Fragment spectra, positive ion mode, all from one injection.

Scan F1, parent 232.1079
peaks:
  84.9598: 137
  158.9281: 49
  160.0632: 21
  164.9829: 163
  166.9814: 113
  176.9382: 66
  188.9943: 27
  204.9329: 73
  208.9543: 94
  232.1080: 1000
Likely inorganic or metal-containing ion. This scan alone may not settle the call. (p = 0.78). RT 2.0 min.

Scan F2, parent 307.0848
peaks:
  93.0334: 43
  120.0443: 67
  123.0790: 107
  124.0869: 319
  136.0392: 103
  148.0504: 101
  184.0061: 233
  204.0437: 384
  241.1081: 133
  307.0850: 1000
[M+H]+ of C13H14N4O3S, probably Cc1cc(C)nc(NS(=O)(=O)c2ccc(NC=O)cc2)n1. (p = 0.73). RT 2.0 min.
Possible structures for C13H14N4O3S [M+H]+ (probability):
- 0.73 Cc1cc(C)nc(NS(=O)(=O)c2ccc(NC=O)cc2)n1
- 0.27 other
Annotated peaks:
- 93.0334: C6H5O+
- 120.0443: C7H6NO+ (piece *c1ccc(NC=O)cc1)
- 123.0790: C6H9N3+•
- 124.0869: C6H10N3+ (piece *Nc1nc(C)cc(C)n1)
- 136.0392: C7H6NO2+
- 148.0504: C7H6N3O+
- 184.0061: C7H6NO3S+ (piece *S(=O)(=O)c1ccc(NC=O)cc1)
- 204.0437: C6H10N3O3S+
- 241.1081: C13H13N4O+ (H2O2S lost)
- 307.0850: precursor

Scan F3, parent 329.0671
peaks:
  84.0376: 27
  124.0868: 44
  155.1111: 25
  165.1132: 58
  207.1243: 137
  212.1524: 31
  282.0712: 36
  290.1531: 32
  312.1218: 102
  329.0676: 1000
Composition C13H14N4NaO3S+; not identified further. Another ion of the same compound would help confirm this. RT 2.0 min.

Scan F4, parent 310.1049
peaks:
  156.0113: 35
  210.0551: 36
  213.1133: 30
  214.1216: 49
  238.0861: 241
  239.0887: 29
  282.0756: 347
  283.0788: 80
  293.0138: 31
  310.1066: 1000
Tentative composition C18H16NO4+. This scan alone may not settle the call. (p = 0.53). RT 2.1 min.
Annotated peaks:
- 210.0551: C13H8NO2+
- 238.0861: C15H12NO2+ (C3H4O2 lost)
- 282.0756: C16H12NO4+ (C2H4 lost)
- 310.1066: precursor

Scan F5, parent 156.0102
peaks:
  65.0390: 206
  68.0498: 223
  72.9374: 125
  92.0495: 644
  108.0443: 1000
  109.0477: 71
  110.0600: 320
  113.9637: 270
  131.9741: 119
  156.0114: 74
Ion C6H6NO2S+, likely [M+H]+ of C6H5NO2S; structure open. (p = 0.84). RT 2.1 min.
Annotated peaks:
- 65.0390: C5H5+ (CHNO2S lost)
- 68.0498: C4H6N+ (C2O2S lost)
- 92.0495: C6H6N+ (O2S lost)
- 108.0443: C6H6NO+ (OS lost)
- 113.9637: C3NO2S+ (C3H6 lost)
- 156.0114: precursor

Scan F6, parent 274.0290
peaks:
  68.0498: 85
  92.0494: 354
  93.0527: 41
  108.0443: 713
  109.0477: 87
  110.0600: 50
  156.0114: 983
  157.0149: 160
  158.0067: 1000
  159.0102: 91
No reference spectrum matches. Tentative formulas, best first: C12H8N3O3S+, score 0.26. RT 2.1 min.

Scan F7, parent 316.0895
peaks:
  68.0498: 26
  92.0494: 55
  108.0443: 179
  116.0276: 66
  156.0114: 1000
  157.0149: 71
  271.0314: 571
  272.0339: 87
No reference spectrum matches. Tentative formulas, best first: C13H13F3N3O3+, score 0.22. Mass differences fit C2H7N to 271.0314. RT 2.2 min.

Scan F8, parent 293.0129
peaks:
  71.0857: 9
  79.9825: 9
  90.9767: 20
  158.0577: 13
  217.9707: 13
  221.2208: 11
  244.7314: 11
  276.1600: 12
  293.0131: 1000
Composition C9H10N4NaO2S2+; not identified further. Another ion of the same compound would help confirm this. RT 2.2 min.

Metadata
Source: Mus musculus
Acquired on: Q Exactive
Preparation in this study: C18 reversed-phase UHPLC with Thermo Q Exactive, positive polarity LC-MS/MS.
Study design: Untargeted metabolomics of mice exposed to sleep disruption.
Material: standard mix
Run type: standard
Strain: C57BL/6N
Method: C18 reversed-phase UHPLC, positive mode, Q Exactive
Data set: ONR MouseStudy
Tags: Sleep disruption
